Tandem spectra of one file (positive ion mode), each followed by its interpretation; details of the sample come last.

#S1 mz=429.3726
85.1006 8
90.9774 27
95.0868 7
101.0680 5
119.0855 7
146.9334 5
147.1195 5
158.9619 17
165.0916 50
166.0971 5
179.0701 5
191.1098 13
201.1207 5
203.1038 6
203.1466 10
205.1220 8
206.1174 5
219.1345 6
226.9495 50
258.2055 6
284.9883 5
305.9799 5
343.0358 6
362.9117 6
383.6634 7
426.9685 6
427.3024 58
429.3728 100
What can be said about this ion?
Tentative composition C29H49O2+. Eluted at 9.2 min.

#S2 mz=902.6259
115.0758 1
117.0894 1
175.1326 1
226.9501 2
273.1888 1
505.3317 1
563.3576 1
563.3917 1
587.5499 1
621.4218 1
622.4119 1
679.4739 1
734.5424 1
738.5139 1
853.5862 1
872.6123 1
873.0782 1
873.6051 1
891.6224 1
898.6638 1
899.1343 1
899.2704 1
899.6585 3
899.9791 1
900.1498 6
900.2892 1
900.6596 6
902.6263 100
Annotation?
Precursor loses CH2O to 872.6123. Small ions: 115.0758 C6H11O2+. No formula scored well. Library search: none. Eluted at 9.3 min.

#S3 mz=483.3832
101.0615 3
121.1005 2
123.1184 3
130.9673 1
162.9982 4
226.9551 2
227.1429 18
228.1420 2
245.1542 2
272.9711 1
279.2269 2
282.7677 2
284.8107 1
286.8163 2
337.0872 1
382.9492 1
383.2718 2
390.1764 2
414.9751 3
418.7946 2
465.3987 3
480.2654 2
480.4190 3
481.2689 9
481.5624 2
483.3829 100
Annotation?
Tentative composition C32H51O3+. Eluted at 9.3 min.

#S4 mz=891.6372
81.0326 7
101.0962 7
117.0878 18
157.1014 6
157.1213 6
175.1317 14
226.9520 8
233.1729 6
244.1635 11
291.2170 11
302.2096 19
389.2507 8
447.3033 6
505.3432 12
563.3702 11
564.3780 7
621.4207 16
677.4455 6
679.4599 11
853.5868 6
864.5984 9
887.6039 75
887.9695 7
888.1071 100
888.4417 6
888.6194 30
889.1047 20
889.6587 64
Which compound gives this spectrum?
Small ions: 157.1014 C12H13+, 101.0962 C6H13O+. No formula scored well. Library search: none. Eluted at 9.3 min.

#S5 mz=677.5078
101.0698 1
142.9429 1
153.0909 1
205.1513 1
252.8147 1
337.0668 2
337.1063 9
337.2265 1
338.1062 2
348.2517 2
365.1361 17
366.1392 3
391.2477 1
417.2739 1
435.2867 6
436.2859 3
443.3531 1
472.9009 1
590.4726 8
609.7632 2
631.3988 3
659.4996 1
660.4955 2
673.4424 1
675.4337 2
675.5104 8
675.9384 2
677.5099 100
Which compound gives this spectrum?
Tentative composition C37H70N2NaO7+. This scan alone may not settle the call. Eluted at 9.3 min.

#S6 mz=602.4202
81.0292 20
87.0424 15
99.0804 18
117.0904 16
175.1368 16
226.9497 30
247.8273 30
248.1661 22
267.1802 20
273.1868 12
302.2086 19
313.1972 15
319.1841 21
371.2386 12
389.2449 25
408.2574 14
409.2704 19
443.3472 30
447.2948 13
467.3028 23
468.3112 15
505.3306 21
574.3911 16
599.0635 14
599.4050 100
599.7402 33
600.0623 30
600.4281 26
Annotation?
Small ions: 99.0804 C6H11O+. No formula scored well. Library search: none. Eluted at 9.3 min.

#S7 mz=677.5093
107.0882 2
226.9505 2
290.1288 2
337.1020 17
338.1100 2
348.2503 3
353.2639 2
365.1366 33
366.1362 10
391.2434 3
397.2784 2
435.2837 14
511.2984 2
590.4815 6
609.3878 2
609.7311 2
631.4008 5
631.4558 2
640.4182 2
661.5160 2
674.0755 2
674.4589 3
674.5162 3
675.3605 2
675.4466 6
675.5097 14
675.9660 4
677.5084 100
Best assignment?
Composition C37H70N2NaO7+; not identified further. This ion alone may not settle the call. Eluted at 9.4 min.

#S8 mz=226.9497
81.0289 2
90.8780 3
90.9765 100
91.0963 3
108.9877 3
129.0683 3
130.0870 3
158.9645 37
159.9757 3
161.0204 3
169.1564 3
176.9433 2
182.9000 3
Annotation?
Reads as salt cluster ion (C3HO4F3Na3+). This scan alone may not settle the call. Confidence 0.94. Eluted at 9.4 min.

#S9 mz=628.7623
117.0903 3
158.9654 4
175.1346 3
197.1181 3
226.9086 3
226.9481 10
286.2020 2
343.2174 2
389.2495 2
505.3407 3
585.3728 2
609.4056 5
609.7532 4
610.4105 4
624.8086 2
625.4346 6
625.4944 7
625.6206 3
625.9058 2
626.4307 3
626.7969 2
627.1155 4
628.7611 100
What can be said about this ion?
Likely inorganic or metal-containing ion. This scan alone may not settle the call. Confidence 0.77. Eluted at 9.4 min.

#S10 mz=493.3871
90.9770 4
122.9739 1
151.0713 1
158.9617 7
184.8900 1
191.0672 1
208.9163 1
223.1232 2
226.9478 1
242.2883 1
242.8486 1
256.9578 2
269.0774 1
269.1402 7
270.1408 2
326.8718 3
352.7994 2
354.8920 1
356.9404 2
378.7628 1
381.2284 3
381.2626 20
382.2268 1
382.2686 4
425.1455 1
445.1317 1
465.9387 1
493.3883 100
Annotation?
Tentative composition C28H54NaO5+. This scan alone may not settle the call. Eluted at 9.5 min.

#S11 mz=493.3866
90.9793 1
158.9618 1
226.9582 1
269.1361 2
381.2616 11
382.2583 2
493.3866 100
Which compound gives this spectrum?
Ion C28H54NaO5+, likely [M+Na]+ of C28H54O5; structure open. Confidence 0.82. Eluted at 9.5 min.
Peak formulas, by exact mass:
  493.3866 = C28H54NaO5+ (precursor)
  381.2616 = C20H38NaO5+
  269.1361 = C12H22NaO5+
Possible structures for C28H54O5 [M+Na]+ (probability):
  2-ethylhexyl 6-[6-(2-ethylhexoxy)-6-oxohexoxy]hexanoate, CCCCC(CC)COC(=O)CCCCCOCCCCCC(=O)OCC(CC)CCCC, p=21%
  CCCCC(CC)COC(=O)CC(OCC(CC)CCCC)C(=O)OCC(CC)CCCC (in silico), p=3%
  something else, p=76%

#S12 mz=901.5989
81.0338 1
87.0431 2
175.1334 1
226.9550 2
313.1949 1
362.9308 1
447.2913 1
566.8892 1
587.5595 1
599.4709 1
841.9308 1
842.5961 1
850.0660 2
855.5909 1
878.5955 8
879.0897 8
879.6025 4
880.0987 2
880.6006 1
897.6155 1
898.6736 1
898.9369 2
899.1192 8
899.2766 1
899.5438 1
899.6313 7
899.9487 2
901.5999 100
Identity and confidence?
Precursor loses CH2O2 to 855.5909. Small ions: 87.0431 C4H7O2+, 81.0338 C5H5O+. No formula scored well. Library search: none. Eluted at 9.5 min.

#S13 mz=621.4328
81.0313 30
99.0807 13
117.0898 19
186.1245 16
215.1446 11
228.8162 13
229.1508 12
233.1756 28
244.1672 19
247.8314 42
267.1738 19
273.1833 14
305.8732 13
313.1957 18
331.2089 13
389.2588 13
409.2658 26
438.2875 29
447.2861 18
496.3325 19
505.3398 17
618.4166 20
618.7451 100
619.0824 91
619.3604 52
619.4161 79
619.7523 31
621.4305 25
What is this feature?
Small ions: 99.0807 C6H11O+. No formula scored well. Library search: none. Eluted at 9.5 min.

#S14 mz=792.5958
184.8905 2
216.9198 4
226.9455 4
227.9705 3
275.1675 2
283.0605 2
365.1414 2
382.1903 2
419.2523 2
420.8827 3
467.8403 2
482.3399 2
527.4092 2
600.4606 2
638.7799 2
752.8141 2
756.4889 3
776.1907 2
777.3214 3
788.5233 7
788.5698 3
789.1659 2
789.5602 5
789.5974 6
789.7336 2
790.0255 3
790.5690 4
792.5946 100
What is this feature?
Composition C44H83NNaO9+; not identified further. This ion alone may not settle the call. Eluted at 9.6 min.

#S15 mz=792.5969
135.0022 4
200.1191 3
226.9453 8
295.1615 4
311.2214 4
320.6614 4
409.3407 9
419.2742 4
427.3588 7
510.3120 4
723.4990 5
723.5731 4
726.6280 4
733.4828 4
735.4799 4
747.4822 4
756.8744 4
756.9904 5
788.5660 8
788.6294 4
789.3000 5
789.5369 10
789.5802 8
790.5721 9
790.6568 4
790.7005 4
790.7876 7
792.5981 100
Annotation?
Tentative composition C44H83NNaO9+. This ion alone may not settle the call. Eluted at 9.6 min.

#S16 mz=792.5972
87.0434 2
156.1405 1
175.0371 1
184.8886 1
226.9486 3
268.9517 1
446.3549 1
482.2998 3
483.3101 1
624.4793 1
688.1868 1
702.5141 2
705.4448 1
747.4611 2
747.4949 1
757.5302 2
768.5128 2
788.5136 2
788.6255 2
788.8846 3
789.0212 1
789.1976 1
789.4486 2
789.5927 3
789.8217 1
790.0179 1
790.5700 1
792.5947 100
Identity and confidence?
Composition C44H83NNaO9+; not identified further. This ion alone may not settle the call. Eluted at 9.6 min.

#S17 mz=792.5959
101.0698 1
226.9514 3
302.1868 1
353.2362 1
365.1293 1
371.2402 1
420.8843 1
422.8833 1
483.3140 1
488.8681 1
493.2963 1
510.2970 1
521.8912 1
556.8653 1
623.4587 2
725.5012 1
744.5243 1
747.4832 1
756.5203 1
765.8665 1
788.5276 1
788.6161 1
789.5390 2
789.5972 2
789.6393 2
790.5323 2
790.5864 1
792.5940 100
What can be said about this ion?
Composition C44H83NNaO9+; not identified further. This ion alone may not settle the call. Eluted at 9.6 min.

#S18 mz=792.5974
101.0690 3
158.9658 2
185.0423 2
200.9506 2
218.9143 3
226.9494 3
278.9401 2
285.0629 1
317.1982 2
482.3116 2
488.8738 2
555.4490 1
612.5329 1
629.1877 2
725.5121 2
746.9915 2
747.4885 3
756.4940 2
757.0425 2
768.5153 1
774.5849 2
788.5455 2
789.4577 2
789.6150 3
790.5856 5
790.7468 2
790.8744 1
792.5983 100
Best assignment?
Tentative composition C44H83NNaO9+. This ion alone may not settle the call. Eluted at 9.7 min.

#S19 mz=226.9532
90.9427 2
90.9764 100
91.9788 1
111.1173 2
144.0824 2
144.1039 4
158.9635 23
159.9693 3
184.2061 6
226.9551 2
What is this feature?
Reads as salt cluster ion (C3HO4F3Na3+). Confidence 0.97. Eluted at 9.7 min.

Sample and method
Source: Homo sapiens
Acquired on: maXis
Study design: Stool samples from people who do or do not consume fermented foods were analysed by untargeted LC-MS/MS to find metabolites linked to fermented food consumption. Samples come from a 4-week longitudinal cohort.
Sample: material: feces
Project: Danone fermentation study
MassIVE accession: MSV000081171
